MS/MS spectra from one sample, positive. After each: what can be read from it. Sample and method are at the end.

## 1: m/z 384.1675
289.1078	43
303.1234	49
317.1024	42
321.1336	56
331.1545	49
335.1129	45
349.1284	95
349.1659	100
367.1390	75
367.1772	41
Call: Ion C18H26NO8+, likely [M+NH4]+ of C18H22O8; structure open. Eluted at 227 s.
Fragment ions: 289.1078: C16H17O5+ (loss of C2H9NO3); 303.1234: C17H19O5+ (loss of CH7NO3); 317.1024: C17H17O6+ (loss of CH9NO2); 321.1336: C17H21O6+ (loss of CH5NO2); 335.1129: C17H19O7+ (loss of CH7NO); 349.1284: C18H21O7+ (loss of H2O + NH3); 367.1390: C18H23O8+ (loss of NH3)

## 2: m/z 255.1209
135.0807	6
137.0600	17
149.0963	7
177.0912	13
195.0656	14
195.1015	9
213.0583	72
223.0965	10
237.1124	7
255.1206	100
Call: Ion formula probably C11H20NaO5+. Another ion of the same compound would help confirm this. Eluted at 228 s.

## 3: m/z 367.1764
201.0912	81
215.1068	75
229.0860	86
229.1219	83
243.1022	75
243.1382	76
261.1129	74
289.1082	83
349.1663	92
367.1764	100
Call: Ion formula probably C19H27O7+. Eluted at 229 s.
Fragment ions: 201.0912: C13H13O2+; 215.1068: C14H15O2+; 243.1382: C16H19O2+; 261.1129: C15H17O4+; 289.1082: C16H17O5+ (loss of C3H10O2); 349.1663: C19H25O6+ (loss of H2O); 367.1764: C19H27O7+ precursor

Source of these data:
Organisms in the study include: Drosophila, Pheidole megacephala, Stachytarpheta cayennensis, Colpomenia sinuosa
Mass spectrometer: Q Exactive
Preparation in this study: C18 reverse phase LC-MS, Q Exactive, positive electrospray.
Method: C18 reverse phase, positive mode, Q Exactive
Latitude and longitude as deposited: 21.63 N, 158.05 W
Extract: methanol (100%)
Material: seawater dissolved organic matter
Title: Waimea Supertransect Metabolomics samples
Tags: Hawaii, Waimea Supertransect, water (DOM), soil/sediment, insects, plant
